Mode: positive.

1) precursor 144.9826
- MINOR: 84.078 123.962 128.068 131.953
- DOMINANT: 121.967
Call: Tentative composition C5H2N2NaS+. A better scan would help confirm this. Some main peaks are unassigned, so the spectrum may be mixed. Eluted at 504 s.

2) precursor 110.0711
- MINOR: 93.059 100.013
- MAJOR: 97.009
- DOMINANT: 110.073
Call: Tentative composition C5H8N3+. Eluted at 494 s.

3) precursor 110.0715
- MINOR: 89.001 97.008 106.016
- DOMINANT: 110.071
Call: The ion is C5H8N3+. A better scan would help confirm this. Eluted at 503 s.

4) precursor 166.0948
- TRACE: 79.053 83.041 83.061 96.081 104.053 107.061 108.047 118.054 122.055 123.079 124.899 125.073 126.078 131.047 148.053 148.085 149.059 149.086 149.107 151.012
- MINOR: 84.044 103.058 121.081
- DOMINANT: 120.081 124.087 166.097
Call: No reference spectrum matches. Formula: undetermined. By mass alone: 124.087 C6H10N3+. Eluted at 516 s.

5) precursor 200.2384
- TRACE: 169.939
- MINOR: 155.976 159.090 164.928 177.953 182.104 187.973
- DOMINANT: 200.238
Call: Tentative composition C13H30N+. Eluted at 502 s.

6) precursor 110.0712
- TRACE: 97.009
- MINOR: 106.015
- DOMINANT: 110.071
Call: Tentative composition C5H8N3+. A better scan would help confirm this. Eluted at 490 s.

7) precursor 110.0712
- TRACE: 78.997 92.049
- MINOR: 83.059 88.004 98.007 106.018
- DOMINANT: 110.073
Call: Tentative composition C5H8N3+. A better scan would help confirm this. Eluted at 504 s.

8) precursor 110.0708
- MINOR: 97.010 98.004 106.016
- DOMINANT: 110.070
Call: Ion C5H8N3+, likely [M+H]+ of C5H7N3; structure open. Eluted at 502 s.

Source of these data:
Source: Escherichia coli
Instrument: maXis 4G
Preparation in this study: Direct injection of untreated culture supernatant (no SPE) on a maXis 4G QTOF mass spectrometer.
Sample metadata: setting: American Gut bloom isolates; extract: untreated, no SPE; material: culture supernatant; method: direct injection, maXis 4G
Project: AMG Bloom Attack untreated supernatant
